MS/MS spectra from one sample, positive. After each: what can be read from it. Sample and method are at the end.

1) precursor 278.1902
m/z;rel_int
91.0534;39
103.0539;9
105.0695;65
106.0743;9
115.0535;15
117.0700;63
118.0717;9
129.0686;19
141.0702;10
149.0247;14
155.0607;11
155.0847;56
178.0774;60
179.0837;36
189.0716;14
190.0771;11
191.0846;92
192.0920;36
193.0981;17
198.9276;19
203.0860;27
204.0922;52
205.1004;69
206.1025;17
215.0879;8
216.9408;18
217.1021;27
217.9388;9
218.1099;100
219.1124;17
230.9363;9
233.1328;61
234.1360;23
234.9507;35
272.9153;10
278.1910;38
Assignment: Composition C20H24N+; not identified further. Retention time: 103 s.
Assigned peaks: 278.1910 precursor; 205.1004 C16H13+ (C4H11N lost); 204.0922 C16H12+•; 192.0920 C15H12+•; 191.0846 C15H11+ (C5H13N lost); 190.0771 C15H10+•; 178.0774 C14H10+•; 155.0847 C12H11+; 141.0702 C11H9+; 129.0686 C10H9+; 117.0700 C9H9+; 115.0535 C9H7+; 105.0695 C8H9+; 103.0539 C8H7+; 91.0534 C7H7+

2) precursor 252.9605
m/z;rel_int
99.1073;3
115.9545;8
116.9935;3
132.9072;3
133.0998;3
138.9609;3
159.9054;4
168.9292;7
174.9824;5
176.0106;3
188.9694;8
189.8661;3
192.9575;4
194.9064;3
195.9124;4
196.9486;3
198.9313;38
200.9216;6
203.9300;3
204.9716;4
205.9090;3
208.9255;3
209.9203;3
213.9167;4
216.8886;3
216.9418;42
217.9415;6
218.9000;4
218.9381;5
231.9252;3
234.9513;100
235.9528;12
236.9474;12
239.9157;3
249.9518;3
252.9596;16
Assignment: Likely inorganic or metal-containing ion. Retention time: 106 s.

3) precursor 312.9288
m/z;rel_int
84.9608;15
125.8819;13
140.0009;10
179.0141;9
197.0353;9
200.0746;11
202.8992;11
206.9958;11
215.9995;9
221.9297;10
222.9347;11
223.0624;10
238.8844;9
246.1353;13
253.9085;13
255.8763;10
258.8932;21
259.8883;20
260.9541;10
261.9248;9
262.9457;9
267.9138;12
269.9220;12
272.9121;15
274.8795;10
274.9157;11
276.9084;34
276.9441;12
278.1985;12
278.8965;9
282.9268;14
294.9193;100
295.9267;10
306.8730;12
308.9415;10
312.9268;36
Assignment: Likely inorganic or metal-containing ion. Retention time: 115 s.

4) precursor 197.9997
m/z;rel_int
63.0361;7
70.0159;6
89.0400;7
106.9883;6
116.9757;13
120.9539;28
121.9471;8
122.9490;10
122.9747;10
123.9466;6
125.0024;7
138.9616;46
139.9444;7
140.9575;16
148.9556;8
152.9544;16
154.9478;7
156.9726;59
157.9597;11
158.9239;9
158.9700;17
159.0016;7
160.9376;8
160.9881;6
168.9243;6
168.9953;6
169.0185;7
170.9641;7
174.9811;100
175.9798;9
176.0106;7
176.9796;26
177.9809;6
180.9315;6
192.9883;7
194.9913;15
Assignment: Likely inorganic or metal-containing ion. Retention time: 119 s.

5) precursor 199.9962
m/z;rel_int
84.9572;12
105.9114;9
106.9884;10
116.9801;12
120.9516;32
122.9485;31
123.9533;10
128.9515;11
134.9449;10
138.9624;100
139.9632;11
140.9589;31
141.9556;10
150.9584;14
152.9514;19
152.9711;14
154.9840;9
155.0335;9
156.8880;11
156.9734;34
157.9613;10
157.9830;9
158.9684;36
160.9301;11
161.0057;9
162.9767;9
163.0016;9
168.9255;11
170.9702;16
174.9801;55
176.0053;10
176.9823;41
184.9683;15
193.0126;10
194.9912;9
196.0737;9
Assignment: Likely inorganic or metal-containing ion. Retention time: 123 s.

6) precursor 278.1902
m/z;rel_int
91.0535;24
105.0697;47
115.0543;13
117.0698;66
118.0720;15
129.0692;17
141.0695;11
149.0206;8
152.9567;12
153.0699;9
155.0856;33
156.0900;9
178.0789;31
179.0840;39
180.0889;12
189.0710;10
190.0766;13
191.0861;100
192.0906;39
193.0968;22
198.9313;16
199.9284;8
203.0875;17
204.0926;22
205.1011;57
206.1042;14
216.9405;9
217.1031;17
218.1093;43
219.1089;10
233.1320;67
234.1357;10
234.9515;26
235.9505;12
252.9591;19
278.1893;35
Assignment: Composition C20H24N+; not identified further. Retention time: 135 s.

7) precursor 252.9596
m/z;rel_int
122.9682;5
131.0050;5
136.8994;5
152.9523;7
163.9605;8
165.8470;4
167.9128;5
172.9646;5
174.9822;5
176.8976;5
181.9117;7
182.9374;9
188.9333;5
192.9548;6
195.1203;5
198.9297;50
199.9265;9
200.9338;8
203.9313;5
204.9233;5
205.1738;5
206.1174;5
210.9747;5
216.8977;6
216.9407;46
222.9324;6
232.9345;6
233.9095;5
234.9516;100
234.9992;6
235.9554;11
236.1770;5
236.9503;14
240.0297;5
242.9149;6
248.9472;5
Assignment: Likely inorganic or metal-containing ion. Retention time: 152 s.

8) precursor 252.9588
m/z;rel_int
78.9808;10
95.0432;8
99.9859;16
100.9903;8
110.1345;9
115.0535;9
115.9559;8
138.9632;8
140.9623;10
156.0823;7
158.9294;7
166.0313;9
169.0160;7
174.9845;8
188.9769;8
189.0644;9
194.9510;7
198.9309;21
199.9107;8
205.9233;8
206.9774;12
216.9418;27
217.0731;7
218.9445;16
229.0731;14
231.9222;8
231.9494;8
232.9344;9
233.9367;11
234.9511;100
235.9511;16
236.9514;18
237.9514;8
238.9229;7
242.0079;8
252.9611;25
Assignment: Likely inorganic or metal-containing ion. Retention time: 174 s.

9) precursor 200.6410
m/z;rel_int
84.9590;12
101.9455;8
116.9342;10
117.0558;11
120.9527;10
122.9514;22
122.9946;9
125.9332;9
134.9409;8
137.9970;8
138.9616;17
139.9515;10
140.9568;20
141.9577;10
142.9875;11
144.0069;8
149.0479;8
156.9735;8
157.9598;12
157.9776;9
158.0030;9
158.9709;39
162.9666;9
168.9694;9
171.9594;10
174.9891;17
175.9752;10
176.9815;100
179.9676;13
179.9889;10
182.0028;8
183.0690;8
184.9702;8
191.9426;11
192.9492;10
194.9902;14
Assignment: Likely inorganic or metal-containing ion. Retention time: 180 s.

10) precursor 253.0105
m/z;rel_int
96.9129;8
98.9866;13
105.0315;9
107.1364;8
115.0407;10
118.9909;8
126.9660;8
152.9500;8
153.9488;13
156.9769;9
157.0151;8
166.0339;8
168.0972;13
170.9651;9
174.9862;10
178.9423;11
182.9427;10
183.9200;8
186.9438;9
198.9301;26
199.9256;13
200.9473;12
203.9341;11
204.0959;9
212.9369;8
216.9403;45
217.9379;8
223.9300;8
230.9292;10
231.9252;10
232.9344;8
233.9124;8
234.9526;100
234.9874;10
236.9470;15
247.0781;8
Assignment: Likely inorganic or metal-containing ion. Retention time: 184 s.

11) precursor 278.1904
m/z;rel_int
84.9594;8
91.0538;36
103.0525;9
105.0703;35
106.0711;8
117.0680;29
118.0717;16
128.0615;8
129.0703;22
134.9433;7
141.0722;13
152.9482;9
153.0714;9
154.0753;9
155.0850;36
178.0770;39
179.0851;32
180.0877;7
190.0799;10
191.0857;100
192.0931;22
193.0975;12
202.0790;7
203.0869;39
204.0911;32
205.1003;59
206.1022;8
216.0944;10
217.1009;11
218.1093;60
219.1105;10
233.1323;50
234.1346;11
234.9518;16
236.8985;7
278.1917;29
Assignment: Composition C20H24N+; not identified further. This scan alone may not settle the call. Retention time: 199 s.
Assigned peaks: 278.1917 precursor; 233.1323 C18H17+ (C2H7N lost); 205.1003 C16H13+ (C4H11N lost); 192.0931 C15H12+•; 191.0857 C15H11+ (C5H13N lost); 179.0851 C14H11+ (C6H13N lost); 178.0770 C14H10+•; 155.0850 C12H11+; 129.0703 C10H9+; 105.0703 C8H9+; 91.0538 C7H7+

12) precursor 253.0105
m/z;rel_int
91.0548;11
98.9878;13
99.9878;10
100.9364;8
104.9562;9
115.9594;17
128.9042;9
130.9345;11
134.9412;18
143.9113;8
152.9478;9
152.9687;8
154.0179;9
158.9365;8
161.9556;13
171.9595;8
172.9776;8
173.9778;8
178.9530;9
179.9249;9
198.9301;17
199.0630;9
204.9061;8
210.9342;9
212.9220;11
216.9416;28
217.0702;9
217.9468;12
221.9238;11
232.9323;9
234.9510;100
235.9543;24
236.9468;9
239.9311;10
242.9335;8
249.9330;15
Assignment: Likely inorganic or metal-containing ion. Retention time: 206 s.

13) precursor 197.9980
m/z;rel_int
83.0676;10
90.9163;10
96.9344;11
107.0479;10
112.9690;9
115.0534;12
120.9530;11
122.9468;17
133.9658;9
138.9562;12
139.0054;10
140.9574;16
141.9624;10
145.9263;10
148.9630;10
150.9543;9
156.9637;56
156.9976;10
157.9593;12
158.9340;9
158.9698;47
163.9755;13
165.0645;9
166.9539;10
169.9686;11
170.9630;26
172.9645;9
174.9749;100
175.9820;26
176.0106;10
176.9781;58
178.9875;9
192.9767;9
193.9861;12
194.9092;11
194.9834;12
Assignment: Likely inorganic or metal-containing ion. Retention time: 209 s.

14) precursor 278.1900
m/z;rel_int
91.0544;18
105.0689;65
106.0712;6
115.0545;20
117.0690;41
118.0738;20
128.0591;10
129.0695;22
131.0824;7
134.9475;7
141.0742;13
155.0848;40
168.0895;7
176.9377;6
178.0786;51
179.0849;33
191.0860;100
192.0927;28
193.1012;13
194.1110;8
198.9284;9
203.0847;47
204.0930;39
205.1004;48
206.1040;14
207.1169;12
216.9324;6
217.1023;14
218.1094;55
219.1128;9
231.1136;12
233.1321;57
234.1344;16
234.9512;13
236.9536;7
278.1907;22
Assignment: Composition C20H24N+; not identified further. Retention time: 231 s.
Assigned peaks: 278.1907 precursor; 233.1321 C18H17+ (C2H7N lost); 207.1169 C16H15+ (C4H9N lost); 205.1004 C16H13+ (C4H11N lost); 204.0930 C16H12+•; 193.1012 C15H13+ (C5H11N lost); 192.0927 C15H12+•; 179.0849 C14H11+ (C6H13N lost); 155.0848 C12H11+; 129.0695 C10H9+; 117.0690 C9H9+; 115.0545 C9H7+; 105.0689 C8H9+; 91.0544 C7H7+

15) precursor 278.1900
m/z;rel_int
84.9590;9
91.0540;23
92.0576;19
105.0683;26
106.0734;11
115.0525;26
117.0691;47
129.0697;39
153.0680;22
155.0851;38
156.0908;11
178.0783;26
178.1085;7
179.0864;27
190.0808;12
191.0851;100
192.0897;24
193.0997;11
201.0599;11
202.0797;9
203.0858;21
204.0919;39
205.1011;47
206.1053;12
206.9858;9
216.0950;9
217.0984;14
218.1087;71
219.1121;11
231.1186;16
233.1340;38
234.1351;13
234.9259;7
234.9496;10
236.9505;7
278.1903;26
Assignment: Composition C20H24N+; not identified further. This scan alone may not settle the call. Retention time: 263 s.
Assigned peaks: 278.1903 precursor; 218.1087 C17H14+•; 205.1011 C16H13+ (C4H11N lost); 204.0919 C16H12+•; 193.0997 C15H13+ (C5H11N lost); 191.0851 C15H11+ (C5H13N lost); 155.0851 C12H11+; 129.0697 C10H9+; 117.0691 C9H9+; 91.0540 C7H7+

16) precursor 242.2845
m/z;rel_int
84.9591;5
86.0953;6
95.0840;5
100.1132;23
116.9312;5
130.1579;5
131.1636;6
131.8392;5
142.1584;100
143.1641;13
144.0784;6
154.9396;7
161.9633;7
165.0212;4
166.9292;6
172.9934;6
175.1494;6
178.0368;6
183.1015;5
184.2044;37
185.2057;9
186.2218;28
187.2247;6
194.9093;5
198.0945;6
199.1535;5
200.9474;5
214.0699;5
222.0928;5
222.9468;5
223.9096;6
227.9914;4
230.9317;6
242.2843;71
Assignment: Composition C16H36N+; not identified further. This scan alone may not settle the call. Retention time: 289 s.
Assigned peaks: 242.2843 precursor; 186.2218 C12H28N+ (C4H8 lost); 184.2044 C12H26N+ (C4H10 lost); 142.1584 C9H20N+; 130.1579 C8H20N+; 86.0953 C5H12N+

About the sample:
MS platform: maXis
Method: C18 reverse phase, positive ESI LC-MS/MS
Run type: blank
Keywords: Metabolomics
